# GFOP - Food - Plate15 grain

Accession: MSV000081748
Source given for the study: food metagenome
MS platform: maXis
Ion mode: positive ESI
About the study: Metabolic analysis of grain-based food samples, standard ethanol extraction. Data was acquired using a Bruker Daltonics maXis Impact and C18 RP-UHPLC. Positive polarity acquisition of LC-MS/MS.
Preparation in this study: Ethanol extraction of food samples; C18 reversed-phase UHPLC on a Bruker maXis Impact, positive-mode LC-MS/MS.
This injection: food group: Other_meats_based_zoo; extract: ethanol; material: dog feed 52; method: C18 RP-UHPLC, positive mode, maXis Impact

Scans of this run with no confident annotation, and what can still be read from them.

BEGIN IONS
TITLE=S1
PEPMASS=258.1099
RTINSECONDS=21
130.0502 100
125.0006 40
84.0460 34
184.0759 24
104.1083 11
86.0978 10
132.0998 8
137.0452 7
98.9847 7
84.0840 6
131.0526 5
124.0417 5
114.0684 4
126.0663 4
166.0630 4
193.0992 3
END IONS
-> The ion is C8H21NO6P+. This scan alone may not settle the call.
Annotated peaks: 130.0502 C5H8NO3+ loss of C3H13O3P | 125.0006 C2H6O4P+ loss of C6H15NO2 | 98.9847 H4O4P+ loss of C8H17NO2

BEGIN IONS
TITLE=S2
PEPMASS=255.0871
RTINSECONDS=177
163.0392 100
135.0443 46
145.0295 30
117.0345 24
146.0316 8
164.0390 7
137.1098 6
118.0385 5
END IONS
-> [M+H]+ of C12H14O6; best candidate, uncertain: O=C(C=Cc1ccc(O)c(O)c1)OCC(O)CO. Likely class: Cinnamic acids and derivatives.
Ranked candidates for C12H14O6 [M+H]+: O=C(C=Cc1ccc(O)c(O)c1)OCC(O)CO 0.60 | O=C(C=Cc1ccc(O)c(O)c1)OC(CO)CO 0.13 | something else 0.27
Annotated peaks: 163.0392 C9H7O3+ loss of C3H8O3 | 145.0295 C9H5O2+ loss of C3H10O4 | 135.0443 C8H7O2+ loss of C4H8O4 | 117.0345 C8H5O+ loss of C4H10O5

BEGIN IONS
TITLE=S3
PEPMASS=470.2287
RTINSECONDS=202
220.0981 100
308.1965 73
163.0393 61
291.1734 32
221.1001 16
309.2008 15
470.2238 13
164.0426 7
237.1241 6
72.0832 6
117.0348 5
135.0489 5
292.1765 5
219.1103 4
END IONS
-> [M+H]+ of C25H31N3O6; a weak lead is NCCCN(CCCCNC(=O)C=Cc1ccc(O)c(O)c1)C(=O)C=Cc1ccc(O)c(O)c1 or something close to it.
Ranked candidates for C25H31N3O6 [M+H]+: Di-caffeoyl-spermidine, O=C(C=Cc1ccc(O)c(O)c1)NCCCCNCCCNC(=O)C=Cc1ccc(O)c(O)c1 0.30 | NCCCCN(CCCNC(=O)C=Cc1ccc(O)c(O)c1)C(=O)C=Cc1ccc(O)c(O)c1 0.11 | NCCCN(CCCCNC(=O)C=Cc1ccc(O)c(O)c1)C(=O)C=Cc1ccc(O)c(O)c1 0.06 | something else 0.53
Annotated peaks: 308.1965 C16H26N3O3+ loss of C9H6O3 | 291.1734 C19H21N3+• | 237.1241 C12H17N2O3+ | 220.0981 C12H14NO3+ | 163.0393 C9H7O3+

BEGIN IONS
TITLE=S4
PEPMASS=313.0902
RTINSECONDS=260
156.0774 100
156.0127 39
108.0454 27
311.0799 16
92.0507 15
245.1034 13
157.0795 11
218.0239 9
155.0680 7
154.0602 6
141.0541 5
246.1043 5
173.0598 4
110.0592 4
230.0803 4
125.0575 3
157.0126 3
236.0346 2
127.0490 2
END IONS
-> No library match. Ranked ion formulas (unconfirmed): C13H12F3N4O2+ (score 0.11, explains 71%).

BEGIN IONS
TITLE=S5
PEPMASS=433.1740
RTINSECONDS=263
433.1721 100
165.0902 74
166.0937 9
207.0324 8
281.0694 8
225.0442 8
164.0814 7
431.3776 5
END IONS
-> The ion is C23H26N2NaO5+. This ion alone may not settle the call.

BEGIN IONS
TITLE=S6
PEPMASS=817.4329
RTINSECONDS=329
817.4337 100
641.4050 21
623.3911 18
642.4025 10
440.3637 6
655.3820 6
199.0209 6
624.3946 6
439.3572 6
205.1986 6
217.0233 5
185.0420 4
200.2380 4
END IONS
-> [M+Na]+ of C42H66O14; probably Wedelin, CC1(C)CCC2(C(=O)OC3OC(CO)C(O)C(O)C3O)CCC3(C)C(=CCC4C5(C)CCC(OC6OC(C(=O)O)C(O)C(O)C6O)C(C)(C)C5CCC43C)C2C1 or a near isomer. Likely class: Prenol lipids.
Ranked candidates for C42H66O14 [M+Na]+: Wedelin, CC1(C)CCC2(C(=O)OC3OC(CO)C(O)C(O)C3O)CCC3(C)C(=CCC4C5(C)CCC(OC6OC(C(=O)O)C(O)C(O)C6O)C(C)(C)C5CCC43C)C2C1 0.21 | CC1CCC2(C(=O)OC3OC(CO)C(O)C(O)C3O)CCC3(C)C(=CCC4C5(C)CCC(OC6OC(C(=O)O)C(O)C(O)C6O)C(C)(C)C5CCC43C)C2C1C 0.07 | CC1(C(=O)OC2OC(CO)C(O)C(O)C2O)CCC2(C)CCC3(C)C(=CCC4C5(C)CCC(OC6OC(C(=O)O)C(O)C(O)C6O)C(C)(C)C5CCC43C)C2C1 0.03 | something else 0.69
Annotated peaks: 817.4337 precursor | 655.3820 C36H56NaO9+ loss of C6H10O5 | 623.3911 C36H56NaO7+ loss of C6H10O7 | 440.3637 C28H49NaO2+• | 199.0209 C6H8NaO6+ | 185.0420 C6H10NaO5+

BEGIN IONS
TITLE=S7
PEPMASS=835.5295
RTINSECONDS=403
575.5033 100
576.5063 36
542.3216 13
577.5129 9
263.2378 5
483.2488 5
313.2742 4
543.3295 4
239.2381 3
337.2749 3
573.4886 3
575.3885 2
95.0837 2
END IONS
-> A weak lead: PI 34:2, C43H79O13P, [M+H]+.
Annotated peaks: 575.5033 C37H67O4+ | 263.2378 C18H31O+

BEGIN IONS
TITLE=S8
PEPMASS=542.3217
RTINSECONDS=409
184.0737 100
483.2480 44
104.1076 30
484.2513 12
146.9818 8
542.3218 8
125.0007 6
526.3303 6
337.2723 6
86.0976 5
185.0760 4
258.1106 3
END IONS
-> Ion formula probably C26H50NNaO7P+.
Annotated peaks: 542.3218 precursor | 483.2480 C23H41NaO7P+ loss of C3H9N | 337.2723 C19H38NaO3+ | 146.9818 C2H5NaO4P+ | 104.1076 C5H14NO+ | 86.0976 C5H12N+

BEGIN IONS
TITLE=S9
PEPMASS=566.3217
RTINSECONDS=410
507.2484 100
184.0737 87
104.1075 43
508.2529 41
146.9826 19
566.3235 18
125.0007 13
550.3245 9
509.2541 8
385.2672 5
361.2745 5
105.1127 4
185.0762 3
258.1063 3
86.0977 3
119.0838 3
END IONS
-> A weak lead: LPC 20:4, C28H50NO7P, [M+Na]+.
Annotated peaks: 566.3235 precursor | 507.2484 C25H41NaO7P+ loss of C3H9N | 361.2745 C23H37O3+ | 146.9826 C2H5NaO4P+ | 104.1075 C5H14NO+

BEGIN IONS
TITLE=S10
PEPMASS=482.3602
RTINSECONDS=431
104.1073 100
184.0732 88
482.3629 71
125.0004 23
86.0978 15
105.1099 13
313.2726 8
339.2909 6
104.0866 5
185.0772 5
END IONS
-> Probably LPC O-16:0, C24H52NO6P, as [M+H]+.
Annotated peaks: 482.3629 precursor | 339.2909 C21H39O3+ loss of C3H14NO3P | 184.0732 C5H15NO4P+ | 125.0004 C2H6O4P+ | 104.1073 C5H14NO+

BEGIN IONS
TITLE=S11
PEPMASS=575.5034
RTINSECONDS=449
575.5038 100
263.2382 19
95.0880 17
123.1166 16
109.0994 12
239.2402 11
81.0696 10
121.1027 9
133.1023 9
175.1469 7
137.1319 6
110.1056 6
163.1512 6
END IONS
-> Ion formula probably C37H67O4+. This spectrum alone may not be enough to confirm it.

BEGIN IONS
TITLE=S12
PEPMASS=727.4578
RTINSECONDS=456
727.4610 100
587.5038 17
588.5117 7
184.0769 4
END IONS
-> Ion formula probably C37H68NaO12+. This ion alone may not settle the call.

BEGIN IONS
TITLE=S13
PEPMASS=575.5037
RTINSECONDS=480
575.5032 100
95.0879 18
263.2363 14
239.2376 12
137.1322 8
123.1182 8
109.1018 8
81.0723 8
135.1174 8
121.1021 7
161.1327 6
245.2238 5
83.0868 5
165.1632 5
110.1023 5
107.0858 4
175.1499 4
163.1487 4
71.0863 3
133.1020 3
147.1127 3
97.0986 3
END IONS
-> The ion is C37H67O4+.

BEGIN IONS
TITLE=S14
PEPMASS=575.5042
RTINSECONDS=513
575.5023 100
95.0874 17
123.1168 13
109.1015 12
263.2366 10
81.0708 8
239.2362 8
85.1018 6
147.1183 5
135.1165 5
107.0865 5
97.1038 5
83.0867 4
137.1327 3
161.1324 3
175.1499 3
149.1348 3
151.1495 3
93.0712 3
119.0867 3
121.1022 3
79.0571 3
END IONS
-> The ion is C37H67O4+.
Annotated peaks: 575.5023 precursor | 263.2366 C18H31O+ | 161.1324 C12H17+ | 137.1327 C10H17+ | 135.1165 C10H15+ | 123.1168 C9H15+ | 121.1022 C9H13+ | 119.0867 C9H11+ | 109.1015 C8H13+ | 107.0865 C8H11+ | 85.1018 C6H13+ | 81.0708 C6H9+

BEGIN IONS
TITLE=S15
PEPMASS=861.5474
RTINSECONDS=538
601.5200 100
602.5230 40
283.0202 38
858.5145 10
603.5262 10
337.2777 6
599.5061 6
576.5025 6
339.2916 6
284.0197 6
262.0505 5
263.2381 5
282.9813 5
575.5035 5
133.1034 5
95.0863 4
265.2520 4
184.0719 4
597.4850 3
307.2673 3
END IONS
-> Likely formula C45H81O13P ([M+H]+, ion C45H82O13P+).
Annotated peaks: 601.5200 C39H69O4+ | 599.5061 C39H67O4+ | 575.5035 C37H67O4+ | 265.2520 C18H33O+ | 263.2381 C18H31O+ | 95.0863 C7H11+

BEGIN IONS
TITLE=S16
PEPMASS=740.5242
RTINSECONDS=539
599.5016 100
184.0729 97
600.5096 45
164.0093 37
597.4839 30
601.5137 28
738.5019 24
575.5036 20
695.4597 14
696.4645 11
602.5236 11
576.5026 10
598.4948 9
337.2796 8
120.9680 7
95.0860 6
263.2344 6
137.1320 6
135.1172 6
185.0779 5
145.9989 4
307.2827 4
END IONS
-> The ion is C41H75NO8P+.

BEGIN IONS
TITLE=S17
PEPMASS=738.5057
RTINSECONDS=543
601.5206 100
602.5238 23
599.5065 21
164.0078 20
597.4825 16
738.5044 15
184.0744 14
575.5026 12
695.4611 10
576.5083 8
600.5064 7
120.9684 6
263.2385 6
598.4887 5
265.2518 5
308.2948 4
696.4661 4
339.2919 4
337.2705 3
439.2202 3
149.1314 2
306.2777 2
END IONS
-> Ion formula probably C39H74NNaO8P+.
Annotated peaks: 738.5044 precursor | 695.4611 C37H69NaO8P+ loss of C2H5N | 308.2948 C20H38NO+ | 265.2518 C16H34NaO+ | 263.2385 C18H31O+ | 164.0078 C2H8NNaO4P+ | 120.9684 C2H2O4P+

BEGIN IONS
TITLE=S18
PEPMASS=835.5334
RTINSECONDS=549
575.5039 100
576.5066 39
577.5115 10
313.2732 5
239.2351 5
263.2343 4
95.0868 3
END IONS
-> A weak lead: PI 34:2, C43H79O13P, [M+H]+.
Annotated peaks: 575.5039 C37H67O4+ | 313.2732 C19H37O3+

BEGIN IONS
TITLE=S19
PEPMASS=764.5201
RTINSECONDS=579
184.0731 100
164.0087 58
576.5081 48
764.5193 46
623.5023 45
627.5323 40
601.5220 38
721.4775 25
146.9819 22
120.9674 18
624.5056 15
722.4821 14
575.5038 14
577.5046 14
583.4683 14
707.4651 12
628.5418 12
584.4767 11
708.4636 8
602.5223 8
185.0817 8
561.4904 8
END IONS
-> Ion formula probably C41H76NNaO8P+.
Annotated peaks: 764.5193 precursor | 721.4775 C39H71NaO8P+ loss of C2H5N | 707.4651 C38H69NaO8P+ loss of C3H7N | 627.5323 C39H72NaO4+ loss of C2H4NO4P | 623.5023 C39H68NaO4+ loss of C2H8NO4P | 601.5220 C39H69O4+ loss of C2H7NNaO4P | 584.4767 C32H68NNaO4P+ loss of C9H8O4 | 561.4904 C36H65O4+ | 185.0817 C9H13O4+ | 164.0087 C2H8NNaO4P+ | 146.9819 C2H5NaO4P+

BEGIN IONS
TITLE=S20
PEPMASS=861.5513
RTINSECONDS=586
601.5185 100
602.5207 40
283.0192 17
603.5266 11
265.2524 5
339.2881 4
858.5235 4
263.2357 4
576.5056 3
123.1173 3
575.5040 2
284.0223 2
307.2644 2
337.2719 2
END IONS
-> Likely formula C45H81O13P ([M+H]+, ion C45H82O13P+).
Annotated peaks: 601.5185 C39H69O4+ | 265.2524 C18H33O+

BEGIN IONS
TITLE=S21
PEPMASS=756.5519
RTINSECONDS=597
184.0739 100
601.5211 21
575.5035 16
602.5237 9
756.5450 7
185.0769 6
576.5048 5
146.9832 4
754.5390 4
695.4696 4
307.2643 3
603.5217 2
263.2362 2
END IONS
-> Likely formula C42H78NO8P ([M+H]+, ion C42H79NO8P+).
Annotated peaks: 601.5211 C39H69O4+ loss of C3H10NO4P | 575.5035 C37H67O4+ loss of C5H12NO4P | 184.0739 C5H15NO4P+

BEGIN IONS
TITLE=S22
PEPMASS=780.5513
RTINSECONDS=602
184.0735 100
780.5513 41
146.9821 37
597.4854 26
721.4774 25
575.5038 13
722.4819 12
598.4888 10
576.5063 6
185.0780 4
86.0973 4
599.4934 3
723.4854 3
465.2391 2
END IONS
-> Ion formula probably C42H80NNaO8P+.
Annotated peaks: 780.5513 precursor | 721.4774 C39H71NaO8P+ loss of C3H9N | 146.9821 C2H5NaO4P+
